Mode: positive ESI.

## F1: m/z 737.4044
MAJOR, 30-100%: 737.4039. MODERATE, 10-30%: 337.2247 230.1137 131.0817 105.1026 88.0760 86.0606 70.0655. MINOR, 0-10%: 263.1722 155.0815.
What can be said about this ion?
Fragments with one fitting formula: 155.0815 C7H11N2O2+, 131.0817 C5H11N2O2+, 105.1026 C4H13N2O+, 88.0760 C4H10NO+, 86.0606 C4H8NO+, 70.0655 C4H8N+. Possible markers: 70.0655 (proline immonium). It comes off at 231 s.

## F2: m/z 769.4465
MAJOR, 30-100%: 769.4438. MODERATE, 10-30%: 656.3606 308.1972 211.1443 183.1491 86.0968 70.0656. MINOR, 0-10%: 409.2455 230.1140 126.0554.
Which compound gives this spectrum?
[M+H]+ of C35H60N8O11; a weak lead is CCC(C)C(N)C(=O)N1CCCC1C(=O)N1CCCC1C(=O)NC(CC(C)C)C(=O)NC(C(=O)NC(CCC(N)=O)C(=O)NC(C(=O)O)C(C)O)C(C)O or something close to it. Confidence 0.51. It comes off at 231 s.
Peak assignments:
m/z 70.0656 C4H8N+
m/z 86.0968 C5H12N+
m/z 126.0554 C6H8NO2+
m/z 211.1443 C11H19N2O2+
m/z 308.1972 C16H26N3O3+
m/z 656.3606 C29H50N7O10+
m/z 769.4438 C35H61N8O11+ (precursor)
Structure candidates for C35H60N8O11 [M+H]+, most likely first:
CCC(C)C(N)C(=O)N1CCCC1C(=O)N1CCCC1C(=O)NC(CC(C)C)C(=O)NC(C(=O)NC(CCC(N)=O)C(=O)NC(C(=O)O)C(C)O)C(C)O, p=0.41
CCC(C)C(N)C(=O)N1CCCC1C(=O)N1CCCC1C(=O)NC(C(=O)NC(C(=O)NC(CCC(N)=O)C(=O)NC(C(=O)O)C(C)O)C(C)O)C(C)CC (in silico), p=0.04
none of these, p=0.55

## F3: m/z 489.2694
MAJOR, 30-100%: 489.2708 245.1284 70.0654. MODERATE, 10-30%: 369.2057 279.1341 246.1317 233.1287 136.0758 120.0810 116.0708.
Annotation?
[M+H]+ of C25H36N4O6; a weak lead is CC(C)CC(N)C(=O)N1CCCC1C(=O)NC(Cc1ccc(O)cc1)C(=O)N1CCCC1C(=O)O or something close to it. Class: Polypeptides. Confidence 0.52. It comes off at 232 s.
Peak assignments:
m/z 70.0654 C4H8N+
m/z 116.0708 C5H10NO2+
m/z 120.0810 C8H10N+
m/z 136.0758 C8H10NO+
m/z 233.1287 C13H17N2O2+
m/z 245.1284 C14H17N2O2+
m/z 279.1341 C14H19N2O4+
m/z 369.2057 C23H29O4+
m/z 489.2708 C25H37N4O6+ (precursor)
Structure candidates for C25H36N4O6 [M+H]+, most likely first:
CC(C)CC(N)C(=O)N1CCCC1C(=O)NC(Cc1ccc(O)cc1)C(=O)N1CCCC1C(=O)O, p=0.20
CCC(C)C(N)C(=O)N1CCCC1C(=O)NC(Cc1ccc(O)cc1)C(=O)N1CCCC1C(=O)O (in silico), p=0.03
none of these, p=0.77

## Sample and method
Organism or sample type: Burkholderia
MS platform: impact
Time: 48 h
Medium: LB
Strain: Burkholderia ambifaria H14274
Extract: solid-phase extraction
Data set: Burkholderia trimethoprim LB
MassIVE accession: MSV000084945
